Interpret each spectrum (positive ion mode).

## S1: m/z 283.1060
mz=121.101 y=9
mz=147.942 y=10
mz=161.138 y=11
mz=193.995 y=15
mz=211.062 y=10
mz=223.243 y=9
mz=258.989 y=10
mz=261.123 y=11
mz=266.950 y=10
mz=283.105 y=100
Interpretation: Tentative composition C14H16N2NaO3+. This ion alone may not settle the call. Retention 1.8 min.

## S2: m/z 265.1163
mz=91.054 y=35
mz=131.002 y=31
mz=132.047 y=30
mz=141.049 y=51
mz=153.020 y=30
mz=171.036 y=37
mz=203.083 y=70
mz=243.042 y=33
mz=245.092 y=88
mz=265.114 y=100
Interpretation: Tentative composition C11H18N2NaO4+. This ion alone may not settle the call. Retention 2.4 min.

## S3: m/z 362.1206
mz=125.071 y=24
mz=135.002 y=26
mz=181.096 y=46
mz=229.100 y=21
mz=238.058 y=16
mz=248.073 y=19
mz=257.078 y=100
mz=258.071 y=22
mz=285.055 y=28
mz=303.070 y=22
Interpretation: Ranked ion formulas (unconfirmed): C17H20N3O4S+, score 0.10. Retention 2.7 min.

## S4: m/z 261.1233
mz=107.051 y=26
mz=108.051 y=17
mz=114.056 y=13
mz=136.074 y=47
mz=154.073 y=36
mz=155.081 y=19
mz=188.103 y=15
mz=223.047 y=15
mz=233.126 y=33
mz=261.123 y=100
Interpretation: [M+H]+ of C14H16N2O3; a weak lead is cyclo(tyrosyl-prolyl), O=C1NC(Cc2ccc(O)cc2)C(=O)N2CCCC12 or something close to it. Retention 1.7 min.

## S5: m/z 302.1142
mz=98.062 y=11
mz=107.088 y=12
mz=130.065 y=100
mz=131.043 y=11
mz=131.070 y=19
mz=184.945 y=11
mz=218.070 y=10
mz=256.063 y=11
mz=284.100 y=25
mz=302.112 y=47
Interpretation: Tentative composition C15H16N3O4+. Confidence 0.58. Retention 2.6 min.
Fragment ions: 130.065 C9H8N+ loss of C6H8N2O4; 131.043 C4H7N2O3+ loss of C11H9NO; 218.070 C14H8N3+ loss of CH8O4; 284.100 C15H14N3O3+ loss of H2O; 302.112 C15H16N3O4+ precursor

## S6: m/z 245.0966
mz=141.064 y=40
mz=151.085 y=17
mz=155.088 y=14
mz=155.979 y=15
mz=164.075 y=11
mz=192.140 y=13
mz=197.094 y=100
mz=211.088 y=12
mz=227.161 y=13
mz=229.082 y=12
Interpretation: Ion formula C10H17N2O3S+; adduct and structure open. This scan alone may not settle the call. Retention 1.2 min.

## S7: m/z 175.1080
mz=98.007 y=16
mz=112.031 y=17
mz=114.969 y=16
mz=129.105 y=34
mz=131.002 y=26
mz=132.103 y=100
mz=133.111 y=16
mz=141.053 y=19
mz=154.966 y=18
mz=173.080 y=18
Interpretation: C7H15N2O3+; most likely C7H14N2O3 as [M+H]+. No structure assigned. Much of the strong signal is not assigned to this ion. Retention 2.3 min.

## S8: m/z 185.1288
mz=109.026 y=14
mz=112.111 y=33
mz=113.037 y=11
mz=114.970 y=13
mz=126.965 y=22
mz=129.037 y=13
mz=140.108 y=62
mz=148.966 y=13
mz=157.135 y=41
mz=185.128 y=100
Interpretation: C9H17N2O2+; most likely C9H16N2O2 as [M+H]+. No structure assigned. Retention 2.4 min.

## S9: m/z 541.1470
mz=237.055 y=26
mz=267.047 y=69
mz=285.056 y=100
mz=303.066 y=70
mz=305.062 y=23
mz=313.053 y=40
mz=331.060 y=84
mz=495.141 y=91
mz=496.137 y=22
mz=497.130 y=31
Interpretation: Precursor loses CH2O2 to 495.141. Ranked ion formulas (unconfirmed): C26H25N2O11+, score 0.32; C30H25N2O6S+, score 0.14. Retention 2.7 min.

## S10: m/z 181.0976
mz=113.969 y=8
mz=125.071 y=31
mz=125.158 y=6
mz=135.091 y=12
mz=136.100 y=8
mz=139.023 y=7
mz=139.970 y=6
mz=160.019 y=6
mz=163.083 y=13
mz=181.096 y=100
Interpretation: Tentative composition C9H13N2O2+. Retention 2.6 min.

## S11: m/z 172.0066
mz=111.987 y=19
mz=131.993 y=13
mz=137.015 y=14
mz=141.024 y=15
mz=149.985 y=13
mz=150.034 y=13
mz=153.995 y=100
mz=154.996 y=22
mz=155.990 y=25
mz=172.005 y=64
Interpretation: Tentative composition C6H6NO3S+. This scan alone may not settle the call. Much of the strong signal is not assigned to this ion. Retention 1.8 min.

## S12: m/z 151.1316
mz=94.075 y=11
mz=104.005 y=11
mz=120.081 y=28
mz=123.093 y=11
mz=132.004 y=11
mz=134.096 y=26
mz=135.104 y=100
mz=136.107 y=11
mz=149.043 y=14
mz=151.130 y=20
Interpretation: Unknown. Retention 1.8 min.

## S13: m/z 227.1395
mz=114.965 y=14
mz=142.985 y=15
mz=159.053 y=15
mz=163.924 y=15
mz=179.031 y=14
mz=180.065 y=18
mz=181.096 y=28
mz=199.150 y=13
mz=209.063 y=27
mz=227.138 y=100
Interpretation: Tentative composition C11H19N2O3+. This scan alone may not settle the call. Much of the strong signal is not assigned to this ion. Retention 2.3 min.

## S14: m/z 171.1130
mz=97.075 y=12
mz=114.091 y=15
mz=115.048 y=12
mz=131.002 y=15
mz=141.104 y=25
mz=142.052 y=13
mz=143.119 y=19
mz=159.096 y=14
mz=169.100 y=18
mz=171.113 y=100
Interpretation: Tentative composition C8H15N2O2+. Retention 1.2 min.

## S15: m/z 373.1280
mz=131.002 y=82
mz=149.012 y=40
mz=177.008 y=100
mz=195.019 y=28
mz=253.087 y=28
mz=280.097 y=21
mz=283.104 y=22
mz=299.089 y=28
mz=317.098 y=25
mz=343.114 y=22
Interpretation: Precursor loses CH2O to 343.114. Ranked ion formulas (unconfirmed): C12H25N2O9S+, score 0.11. Retention 1.9 min.

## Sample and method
Source: Lactobacillus fermentum
Acquired on: maXis
Material: biofilm extract
Project: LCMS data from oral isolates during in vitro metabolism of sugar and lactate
Tags: oral bacteria
MassIVE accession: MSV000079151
